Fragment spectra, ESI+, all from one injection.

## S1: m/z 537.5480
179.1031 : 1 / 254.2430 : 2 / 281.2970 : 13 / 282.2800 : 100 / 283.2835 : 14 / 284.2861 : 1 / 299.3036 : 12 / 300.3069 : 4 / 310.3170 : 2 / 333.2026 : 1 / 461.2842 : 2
Tentative formulas, best first: C33H69N4O+ 0.14. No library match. Eluted at 746 s.

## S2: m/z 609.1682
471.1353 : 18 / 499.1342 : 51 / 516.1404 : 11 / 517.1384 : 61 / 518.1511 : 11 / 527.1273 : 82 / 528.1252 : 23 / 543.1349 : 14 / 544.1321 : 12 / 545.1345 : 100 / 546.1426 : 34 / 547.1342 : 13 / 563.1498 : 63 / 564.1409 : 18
Tentative formulas, best first: C25H29N4O14+ 0.11. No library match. Eluted at 895 s.

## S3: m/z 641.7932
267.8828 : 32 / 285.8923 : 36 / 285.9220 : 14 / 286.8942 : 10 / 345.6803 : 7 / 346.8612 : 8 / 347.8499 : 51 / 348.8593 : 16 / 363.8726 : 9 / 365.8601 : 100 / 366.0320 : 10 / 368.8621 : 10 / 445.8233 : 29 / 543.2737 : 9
Likely inorganic or metal-containing ion. A better scan would help confirm this. Eluted at 358 s.

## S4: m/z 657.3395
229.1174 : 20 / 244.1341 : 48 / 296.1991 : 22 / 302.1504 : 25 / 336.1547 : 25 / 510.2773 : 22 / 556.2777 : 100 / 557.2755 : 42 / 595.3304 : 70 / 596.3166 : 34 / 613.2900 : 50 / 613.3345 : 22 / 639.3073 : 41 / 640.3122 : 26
Mass differences fit NH3 to 640.3122. Tentative formulas, best first: C35H49N2O10+ 0.20. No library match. Eluted at 548 s.

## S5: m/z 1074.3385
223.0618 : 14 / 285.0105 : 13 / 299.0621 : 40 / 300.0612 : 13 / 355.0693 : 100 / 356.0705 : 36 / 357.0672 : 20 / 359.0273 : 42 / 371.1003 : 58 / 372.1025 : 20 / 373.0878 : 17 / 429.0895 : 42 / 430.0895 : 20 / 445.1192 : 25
Likely siloxane background ion. Eluted at 749 s.

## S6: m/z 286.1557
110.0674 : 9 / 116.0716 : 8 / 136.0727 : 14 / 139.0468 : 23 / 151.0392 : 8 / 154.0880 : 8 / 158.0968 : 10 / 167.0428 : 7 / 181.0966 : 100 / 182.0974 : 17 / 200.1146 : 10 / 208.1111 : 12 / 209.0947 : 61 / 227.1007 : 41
Low-mass fragments fit 154.0880 C8H12NO2+, 116.0716 C5H10NO2+. No formula scored well. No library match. Eluted at 110 s.

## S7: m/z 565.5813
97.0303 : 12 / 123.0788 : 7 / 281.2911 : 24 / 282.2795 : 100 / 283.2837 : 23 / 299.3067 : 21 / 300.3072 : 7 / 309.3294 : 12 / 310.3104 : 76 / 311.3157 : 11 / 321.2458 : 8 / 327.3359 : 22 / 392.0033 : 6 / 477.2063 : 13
Low-mass fragments fit 97.0303 C5H5O2+. Tentative formulas, best first: C35H73N4O+ 0.10. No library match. Eluted at 673 s.

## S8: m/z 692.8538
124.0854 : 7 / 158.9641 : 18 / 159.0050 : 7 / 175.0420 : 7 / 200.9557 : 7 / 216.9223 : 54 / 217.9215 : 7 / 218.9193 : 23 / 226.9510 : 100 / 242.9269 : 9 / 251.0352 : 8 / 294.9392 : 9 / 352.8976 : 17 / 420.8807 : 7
Likely inorganic or metal-containing ion. A better scan would help confirm this. Eluted at 1221 s.

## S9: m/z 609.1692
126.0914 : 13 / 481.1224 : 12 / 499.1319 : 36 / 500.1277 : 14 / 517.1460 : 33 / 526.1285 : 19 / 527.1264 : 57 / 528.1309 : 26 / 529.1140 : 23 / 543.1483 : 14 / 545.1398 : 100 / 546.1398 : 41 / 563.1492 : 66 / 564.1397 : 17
Tentative formulas, best first: C25H29N4O14+ 0.10. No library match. Eluted at 928 s.

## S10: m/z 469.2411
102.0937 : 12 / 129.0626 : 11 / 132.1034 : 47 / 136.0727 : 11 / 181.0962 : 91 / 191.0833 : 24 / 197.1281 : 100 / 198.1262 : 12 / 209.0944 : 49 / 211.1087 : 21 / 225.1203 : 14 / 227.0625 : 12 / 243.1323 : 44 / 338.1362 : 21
Tentative formulas, best first: C19H37N2O11+ 0.19. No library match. Eluted at 558 s.

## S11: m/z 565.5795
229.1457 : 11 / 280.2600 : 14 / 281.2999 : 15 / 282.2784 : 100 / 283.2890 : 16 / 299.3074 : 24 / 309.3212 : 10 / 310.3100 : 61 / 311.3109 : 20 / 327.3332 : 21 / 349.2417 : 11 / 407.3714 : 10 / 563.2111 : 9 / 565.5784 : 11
Tentative formulas, best first: C35H73N4O+ 0.08. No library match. Eluted at 743 s.

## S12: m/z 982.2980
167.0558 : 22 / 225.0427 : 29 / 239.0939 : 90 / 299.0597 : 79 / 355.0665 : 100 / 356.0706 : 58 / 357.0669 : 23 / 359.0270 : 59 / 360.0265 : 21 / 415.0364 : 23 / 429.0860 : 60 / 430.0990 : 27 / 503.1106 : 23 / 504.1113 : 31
Likely siloxane background ion. Eluted at 1170 s.

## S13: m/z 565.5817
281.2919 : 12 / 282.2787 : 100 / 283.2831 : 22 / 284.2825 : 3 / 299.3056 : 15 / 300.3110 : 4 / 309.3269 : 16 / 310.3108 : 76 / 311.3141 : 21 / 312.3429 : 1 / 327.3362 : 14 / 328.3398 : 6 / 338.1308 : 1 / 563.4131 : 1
Tentative formulas, best first: C35H73N4O+ 0.11. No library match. Eluted at 1194 s.

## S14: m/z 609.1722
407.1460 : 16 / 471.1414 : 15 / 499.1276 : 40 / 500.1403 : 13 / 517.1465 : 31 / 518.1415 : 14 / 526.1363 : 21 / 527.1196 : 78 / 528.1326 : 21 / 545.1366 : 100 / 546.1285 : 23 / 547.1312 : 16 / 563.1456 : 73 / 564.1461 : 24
Tentative formulas, best first: C30H29N2O12+ 0.09. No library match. Eluted at 926 s.

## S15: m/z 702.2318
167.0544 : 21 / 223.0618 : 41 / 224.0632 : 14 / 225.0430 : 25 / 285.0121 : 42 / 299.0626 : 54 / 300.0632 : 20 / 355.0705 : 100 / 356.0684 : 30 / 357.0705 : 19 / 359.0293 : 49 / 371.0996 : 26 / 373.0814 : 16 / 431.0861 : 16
Likely siloxane background ion. Eluted at 772 s.

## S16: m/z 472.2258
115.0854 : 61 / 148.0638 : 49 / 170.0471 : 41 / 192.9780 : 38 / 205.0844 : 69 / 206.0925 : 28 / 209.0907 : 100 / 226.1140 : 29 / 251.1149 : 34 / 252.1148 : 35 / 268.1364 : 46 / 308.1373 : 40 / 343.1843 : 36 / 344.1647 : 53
Mass differences fit C5H7NO3 to 343.1843. Low-mass fragments fit 115.0854 C5H11N2O+. No formula scored well. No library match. Eluted at 248 s.

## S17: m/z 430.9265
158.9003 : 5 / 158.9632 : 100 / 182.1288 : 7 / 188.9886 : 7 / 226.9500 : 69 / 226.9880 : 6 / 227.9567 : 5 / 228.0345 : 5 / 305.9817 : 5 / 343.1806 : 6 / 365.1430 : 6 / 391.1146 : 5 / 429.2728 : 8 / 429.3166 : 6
Likely inorganic or metal-containing ion. Eluted at 846 s.

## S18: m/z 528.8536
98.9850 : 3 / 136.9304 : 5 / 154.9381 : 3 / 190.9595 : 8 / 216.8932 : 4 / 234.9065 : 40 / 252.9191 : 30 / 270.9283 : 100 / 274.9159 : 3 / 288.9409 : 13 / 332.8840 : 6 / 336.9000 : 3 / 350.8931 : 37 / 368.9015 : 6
Likely inorganic or metal-containing ion. Eluted at 333 s.

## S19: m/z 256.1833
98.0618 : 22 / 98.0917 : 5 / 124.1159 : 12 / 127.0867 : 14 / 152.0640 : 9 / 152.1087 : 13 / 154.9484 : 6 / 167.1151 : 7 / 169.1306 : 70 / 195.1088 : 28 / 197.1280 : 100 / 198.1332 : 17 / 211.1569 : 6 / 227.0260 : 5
No formula scored well. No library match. Eluted at 456 s.

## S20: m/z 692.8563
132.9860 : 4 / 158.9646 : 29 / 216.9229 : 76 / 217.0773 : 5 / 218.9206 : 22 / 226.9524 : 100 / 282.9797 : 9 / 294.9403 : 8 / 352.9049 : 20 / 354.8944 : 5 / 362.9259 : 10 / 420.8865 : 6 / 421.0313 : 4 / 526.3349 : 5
Likely inorganic or metal-containing ion. Eluted at 1211 s.

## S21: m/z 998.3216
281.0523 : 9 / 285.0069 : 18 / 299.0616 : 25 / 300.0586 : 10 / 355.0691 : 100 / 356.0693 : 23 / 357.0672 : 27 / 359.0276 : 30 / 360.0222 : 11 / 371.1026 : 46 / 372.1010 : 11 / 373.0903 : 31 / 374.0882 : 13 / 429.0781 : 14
Likely siloxane background ion. Eluted at 815 s.

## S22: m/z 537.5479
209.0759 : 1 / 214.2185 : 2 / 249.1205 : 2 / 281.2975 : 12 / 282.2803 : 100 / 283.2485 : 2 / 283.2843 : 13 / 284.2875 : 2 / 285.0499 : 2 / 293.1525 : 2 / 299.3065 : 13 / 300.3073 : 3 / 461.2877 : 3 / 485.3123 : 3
Tentative formulas, best first: C33H69N4O+ 0.11. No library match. Eluted at 731 s.

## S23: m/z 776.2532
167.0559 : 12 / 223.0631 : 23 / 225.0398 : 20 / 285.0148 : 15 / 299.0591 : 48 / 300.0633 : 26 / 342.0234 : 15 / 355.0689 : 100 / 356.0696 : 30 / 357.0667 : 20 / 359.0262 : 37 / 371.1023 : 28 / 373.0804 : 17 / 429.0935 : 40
Likely siloxane background ion. Eluted at 804 s.

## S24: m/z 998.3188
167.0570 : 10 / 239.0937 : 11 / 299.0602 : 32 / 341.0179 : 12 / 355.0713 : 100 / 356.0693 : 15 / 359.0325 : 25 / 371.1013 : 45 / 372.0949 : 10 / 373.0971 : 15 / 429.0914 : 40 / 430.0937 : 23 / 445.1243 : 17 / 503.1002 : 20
Likely siloxane background ion. Eluted at 816 s.

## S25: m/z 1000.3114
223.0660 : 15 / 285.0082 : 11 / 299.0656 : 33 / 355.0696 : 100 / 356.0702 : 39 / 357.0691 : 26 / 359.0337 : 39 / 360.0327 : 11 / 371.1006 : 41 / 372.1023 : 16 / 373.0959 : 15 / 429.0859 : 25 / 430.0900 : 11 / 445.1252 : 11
Likely siloxane background ion. Eluted at 813 s.

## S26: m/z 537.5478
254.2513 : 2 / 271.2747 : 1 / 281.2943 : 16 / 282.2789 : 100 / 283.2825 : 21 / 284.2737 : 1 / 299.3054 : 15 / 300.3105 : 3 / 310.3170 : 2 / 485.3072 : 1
Tentative formulas, best first: C33H69N4O+ 0.14. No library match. Eluted at 741 s.

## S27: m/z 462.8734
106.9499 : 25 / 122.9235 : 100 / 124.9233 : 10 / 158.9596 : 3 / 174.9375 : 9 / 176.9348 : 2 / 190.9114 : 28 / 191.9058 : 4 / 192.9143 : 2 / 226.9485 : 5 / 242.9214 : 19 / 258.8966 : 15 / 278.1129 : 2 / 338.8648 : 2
Likely inorganic or metal-containing ion. Eluted at 71 s.

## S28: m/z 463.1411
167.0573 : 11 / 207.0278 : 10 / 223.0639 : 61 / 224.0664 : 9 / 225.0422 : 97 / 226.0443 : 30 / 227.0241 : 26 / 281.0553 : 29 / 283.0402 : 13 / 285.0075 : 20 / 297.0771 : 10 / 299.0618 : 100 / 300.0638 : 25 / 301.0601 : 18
Likely siloxane background ion. Eluted at 698 s.

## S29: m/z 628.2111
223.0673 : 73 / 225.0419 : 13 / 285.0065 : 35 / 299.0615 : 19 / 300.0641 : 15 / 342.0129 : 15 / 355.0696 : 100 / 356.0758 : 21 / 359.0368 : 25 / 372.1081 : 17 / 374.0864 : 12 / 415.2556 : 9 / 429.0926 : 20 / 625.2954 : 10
Likely siloxane background ion. A better scan would help confirm this. Eluted at 740 s.

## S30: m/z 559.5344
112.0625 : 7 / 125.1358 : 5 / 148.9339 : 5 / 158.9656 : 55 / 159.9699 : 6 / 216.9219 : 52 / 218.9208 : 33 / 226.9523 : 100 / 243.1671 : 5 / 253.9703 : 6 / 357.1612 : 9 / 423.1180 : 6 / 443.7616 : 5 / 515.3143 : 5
Likely inorganic or metal-containing ion. Eluted at 1216 s.

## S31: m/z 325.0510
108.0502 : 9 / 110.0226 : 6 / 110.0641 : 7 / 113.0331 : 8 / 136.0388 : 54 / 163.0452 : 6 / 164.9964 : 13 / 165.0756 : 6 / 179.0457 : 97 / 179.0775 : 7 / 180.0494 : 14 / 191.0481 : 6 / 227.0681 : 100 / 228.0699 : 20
Low-mass fragments fit 113.0331 C4H5N2O2+. Tentative formulas, best first: C10H17N2O6S2+ 0.11. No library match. Eluted at 560 s.

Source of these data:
Species named by the depositors: Colostethus panamansis
Instrument: maXis
Medium: R2A broth
Extract: ethyl acetate
Setting: ventral skin
Data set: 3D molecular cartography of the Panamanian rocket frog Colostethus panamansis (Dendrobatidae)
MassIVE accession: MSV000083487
